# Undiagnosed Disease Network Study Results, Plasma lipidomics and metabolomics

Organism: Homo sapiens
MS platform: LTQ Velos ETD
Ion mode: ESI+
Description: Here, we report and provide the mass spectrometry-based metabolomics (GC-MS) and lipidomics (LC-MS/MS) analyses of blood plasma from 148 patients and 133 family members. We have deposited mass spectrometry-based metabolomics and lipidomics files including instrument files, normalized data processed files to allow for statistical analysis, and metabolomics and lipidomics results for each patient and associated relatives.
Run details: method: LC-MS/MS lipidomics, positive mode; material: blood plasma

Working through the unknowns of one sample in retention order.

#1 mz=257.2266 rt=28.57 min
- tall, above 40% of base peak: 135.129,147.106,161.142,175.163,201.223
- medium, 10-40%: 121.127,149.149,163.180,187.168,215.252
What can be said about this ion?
The ion is C19H29+. A better scan would help confirm this. Some main peaks are unassigned, so the spectrum may be mixed.

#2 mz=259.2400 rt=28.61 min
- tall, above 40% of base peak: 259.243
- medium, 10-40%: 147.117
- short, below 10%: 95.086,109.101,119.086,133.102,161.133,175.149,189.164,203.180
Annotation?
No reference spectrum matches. Formula: undetermined. Fragments with one fitting formula: 109.101 C8H13+, 95.086 C7H11+.

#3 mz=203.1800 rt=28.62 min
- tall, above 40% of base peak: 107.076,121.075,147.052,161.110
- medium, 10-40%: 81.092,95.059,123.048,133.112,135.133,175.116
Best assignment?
Best ion formula, uncertain: C15H23+. A better scan would help confirm this. Some main peaks are unassigned, so the spectrum may be mixed.

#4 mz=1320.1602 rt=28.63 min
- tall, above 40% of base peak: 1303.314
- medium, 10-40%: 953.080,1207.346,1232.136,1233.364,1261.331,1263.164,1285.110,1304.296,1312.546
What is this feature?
The ion is C90H152NaO4+. Another ion of the same compound would help confirm this.

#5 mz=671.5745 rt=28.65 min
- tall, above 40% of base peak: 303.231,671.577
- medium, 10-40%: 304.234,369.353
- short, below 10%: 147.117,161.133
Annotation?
Tentatively the lipid CE 18:2 (C45H76O2, [M+Na]+). Confidence 0.57.
Peaks: 671.577: C45H76NaO2+ (precursor) | 369.353: C27H45+ | 303.231: C18H32NaO2+ | 161.133: C12H17+ | 147.117: C11H15+

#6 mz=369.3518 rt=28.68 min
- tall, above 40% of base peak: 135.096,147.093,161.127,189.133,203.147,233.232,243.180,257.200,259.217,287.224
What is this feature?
The ion is C27H45+. A better scan would help confirm this. Some main peaks are unassigned, so the spectrum may be mixed.

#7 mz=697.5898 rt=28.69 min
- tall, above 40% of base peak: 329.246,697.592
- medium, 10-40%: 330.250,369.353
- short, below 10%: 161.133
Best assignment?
C47H78NaO2+; most likely C47H78O2 as [M+Na]+. No structure assigned. Class: Steroids and steroid derivatives. Confidence 0.94.
Peaks: 697.592: C47H78NaO2+ (precursor) | 369.353: C27H45+ | 329.246: C20H34NaO2+ | 161.133: C12H17+

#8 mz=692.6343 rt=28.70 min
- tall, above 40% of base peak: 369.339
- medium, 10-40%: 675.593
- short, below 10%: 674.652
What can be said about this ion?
Best ion formula, uncertain: C47H82NO2+. Confidence 0.76.
Peaks: 369.339: C26H43N+•

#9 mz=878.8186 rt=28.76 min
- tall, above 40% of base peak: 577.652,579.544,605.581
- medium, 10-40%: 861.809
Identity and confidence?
Best ion formula, uncertain: C55H108NO6+.

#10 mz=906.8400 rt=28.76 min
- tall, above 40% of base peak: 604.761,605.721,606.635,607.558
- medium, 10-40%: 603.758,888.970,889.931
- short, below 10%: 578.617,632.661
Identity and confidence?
Best ion formula, uncertain: C57H110NO6+. The selected precursor is its M+2 isotope peak.

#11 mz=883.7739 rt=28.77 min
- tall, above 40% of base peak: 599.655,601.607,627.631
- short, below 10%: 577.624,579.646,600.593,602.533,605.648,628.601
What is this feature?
The ion is C55H104NaO6+. A better scan would help confirm this.

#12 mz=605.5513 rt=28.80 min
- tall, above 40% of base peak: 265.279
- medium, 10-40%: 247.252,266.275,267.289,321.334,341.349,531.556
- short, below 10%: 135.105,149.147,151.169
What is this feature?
Best ion formula, uncertain: C39H73O4+. A better scan would help confirm this.

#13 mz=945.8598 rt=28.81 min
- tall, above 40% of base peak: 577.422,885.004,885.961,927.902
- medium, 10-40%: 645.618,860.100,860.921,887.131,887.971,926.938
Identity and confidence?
Best ion formula, uncertain: C59H113N2O6+. Another ion of the same compound would help confirm this.

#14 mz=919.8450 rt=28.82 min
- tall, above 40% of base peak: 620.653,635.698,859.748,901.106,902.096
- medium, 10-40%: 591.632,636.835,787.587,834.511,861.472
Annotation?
Best ion formula, uncertain: C57H111N2O6+. Another ion of the same compound would help confirm this.

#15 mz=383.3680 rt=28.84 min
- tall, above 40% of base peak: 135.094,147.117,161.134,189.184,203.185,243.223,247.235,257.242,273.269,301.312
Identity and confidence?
The ion is C28H47+. A better scan would help confirm this. Some main peaks are unassigned, so the spectrum may be mixed.

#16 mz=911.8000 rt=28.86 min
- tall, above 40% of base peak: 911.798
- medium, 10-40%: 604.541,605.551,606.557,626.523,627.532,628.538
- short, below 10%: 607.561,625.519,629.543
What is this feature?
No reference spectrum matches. Formula: undetermined.

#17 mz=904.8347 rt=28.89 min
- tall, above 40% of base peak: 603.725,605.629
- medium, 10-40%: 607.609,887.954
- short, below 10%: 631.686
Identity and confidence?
Best ion formula, uncertain: C57H110NO6+.

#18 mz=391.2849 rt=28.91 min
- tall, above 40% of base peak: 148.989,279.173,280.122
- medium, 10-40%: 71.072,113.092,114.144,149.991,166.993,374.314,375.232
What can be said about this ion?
Best ion formula, uncertain: C24H39O4+. Some main peaks are unassigned, so the spectrum may be mixed.

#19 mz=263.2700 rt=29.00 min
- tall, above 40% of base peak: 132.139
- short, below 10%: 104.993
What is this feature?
Best ion formula, uncertain: C14H35N2O2+. Confidence 0.74.
Peaks: 132.139: C7H18NO+ (loss of C7H17NO)

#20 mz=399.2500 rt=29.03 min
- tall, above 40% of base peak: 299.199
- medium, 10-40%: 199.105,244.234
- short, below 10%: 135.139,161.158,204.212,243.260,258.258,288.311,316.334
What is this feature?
Likely Tri(butoxyethyl)phosphate, CCCCOCCOP(=O)(OCCOCCCC)OCCOCCCC (C18H39O7P, [M+H]+). A better scan would help confirm this. Confidence 0.70.
Structure candidates for C18H39O7P [M+H]+, most likely first: Tri(butoxyethyl)phosphate, CCCCOCCOP(=O)(OCCOCCCC)OCCOCCCC: 70% | something else: 30%
Peaks: 299.199: C13H32O5P+ (loss of C5H8O2)

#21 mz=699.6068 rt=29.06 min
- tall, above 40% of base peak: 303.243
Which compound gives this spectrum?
The ion is C47H80NaO2+. A better scan would help confirm this. Some main peaks are unassigned, so the spectrum may be mixed.

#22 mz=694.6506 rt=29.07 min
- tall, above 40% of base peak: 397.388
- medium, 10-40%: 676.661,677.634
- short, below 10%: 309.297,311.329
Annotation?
Best ion formula, uncertain: C47H84NO2+.

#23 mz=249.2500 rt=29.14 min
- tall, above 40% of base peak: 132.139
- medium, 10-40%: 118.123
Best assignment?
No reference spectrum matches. Formula: undetermined.

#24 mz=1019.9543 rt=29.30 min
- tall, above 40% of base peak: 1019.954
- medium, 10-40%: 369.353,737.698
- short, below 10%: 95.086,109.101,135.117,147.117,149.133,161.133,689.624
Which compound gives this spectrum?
C72H123O2+; most likely C72H122O2 as [M+H]+. No structure assigned. A better scan would help confirm this. Confidence 0.71.
Structure candidates for C72H122O2 [M+H]+, most likely first: CC(C)CCCC(C)C1CCC2C3CC=C4CC(CCCCCCCCC=CCCCCCCCC(=O)OC5CCC6(C)C(=CCC7C6CCC6(C)C(C(C)CCCC(C)C)CCC76)C5)CCC4(C)C3CCC12C: 25% | something else: 75%
Peaks: 1019.954: C72H123O2+ (precursor) | 737.698: C54H89+ | 689.624: C48H81O2+ | 369.353: C27H45+ | 161.133: C12H17+ | 149.133: C11H17+ | 147.117: C11H15+ | 135.117: C10H15+ | 109.101: C8H13+ | 95.086: C7H11+

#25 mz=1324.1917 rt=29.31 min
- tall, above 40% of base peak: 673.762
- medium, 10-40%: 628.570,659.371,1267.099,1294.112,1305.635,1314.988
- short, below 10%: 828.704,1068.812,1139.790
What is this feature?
Best ion formula, uncertain: C90H156NaO4+. Another ion of the same compound would help confirm this. Some main peaks are unassigned, so the spectrum may be mixed.

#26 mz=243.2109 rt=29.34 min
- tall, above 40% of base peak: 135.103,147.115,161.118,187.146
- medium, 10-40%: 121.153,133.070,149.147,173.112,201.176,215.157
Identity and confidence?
The ion is C18H27+. A better scan would help confirm this. Some main peaks are unassigned, so the spectrum may be mixed.

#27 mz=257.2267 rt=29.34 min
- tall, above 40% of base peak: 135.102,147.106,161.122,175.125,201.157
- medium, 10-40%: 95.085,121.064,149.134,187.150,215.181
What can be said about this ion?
The ion is C19H29+. A better scan would help confirm this. Some main peaks are unassigned, so the spectrum may be mixed.

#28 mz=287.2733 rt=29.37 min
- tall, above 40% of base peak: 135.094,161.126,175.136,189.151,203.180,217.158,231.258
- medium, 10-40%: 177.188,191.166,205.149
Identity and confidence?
The ion is C21H35+. A better scan would help confirm this. Some main peaks are unassigned, so the spectrum may be mixed.

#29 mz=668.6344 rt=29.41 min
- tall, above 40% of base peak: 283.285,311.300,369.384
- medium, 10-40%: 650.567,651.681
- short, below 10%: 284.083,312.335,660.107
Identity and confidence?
The ion is C45H82NO2+. A better scan would help confirm this. Some main peaks are unassigned, so the spectrum may be mixed.

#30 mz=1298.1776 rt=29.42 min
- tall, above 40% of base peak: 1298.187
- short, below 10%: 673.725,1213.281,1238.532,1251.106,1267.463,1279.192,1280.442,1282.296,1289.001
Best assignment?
Best ion formula, uncertain: C90H153O4+. Another ion of the same compound would help confirm this.

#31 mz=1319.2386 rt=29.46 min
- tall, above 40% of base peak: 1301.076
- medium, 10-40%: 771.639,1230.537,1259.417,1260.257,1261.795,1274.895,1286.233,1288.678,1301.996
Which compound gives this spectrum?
Best ion formula, uncertain: C90H160NO4+. Another ion of the same compound would help confirm this.

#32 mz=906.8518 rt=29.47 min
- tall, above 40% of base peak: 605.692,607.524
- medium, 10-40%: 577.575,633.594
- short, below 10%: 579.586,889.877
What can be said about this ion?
Best ion formula, uncertain: C57H112NO6+.

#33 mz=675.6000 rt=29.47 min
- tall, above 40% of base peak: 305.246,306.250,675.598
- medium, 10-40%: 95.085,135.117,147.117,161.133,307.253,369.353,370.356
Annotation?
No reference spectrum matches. Formula: undetermined. Fragments with one fitting formula: 161.133 C12H17+, 147.117 C11H15+, 135.117 C10H15+, 95.085 C7H11+.

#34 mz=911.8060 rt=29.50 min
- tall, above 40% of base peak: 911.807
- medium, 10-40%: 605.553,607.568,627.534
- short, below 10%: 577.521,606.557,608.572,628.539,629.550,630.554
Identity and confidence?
C57H108NaO6+; most likely C57H108O6 as [M+Na]+. No structure assigned. Class: Glycerolipids. Confidence 0.87.
Peaks: 911.807: C57H108NaO6+ (precursor) | 627.534: C39H72NaO4+ | 607.568: C39H75O4+ | 605.553: C39H73O4+ | 577.521: C37H69O4+
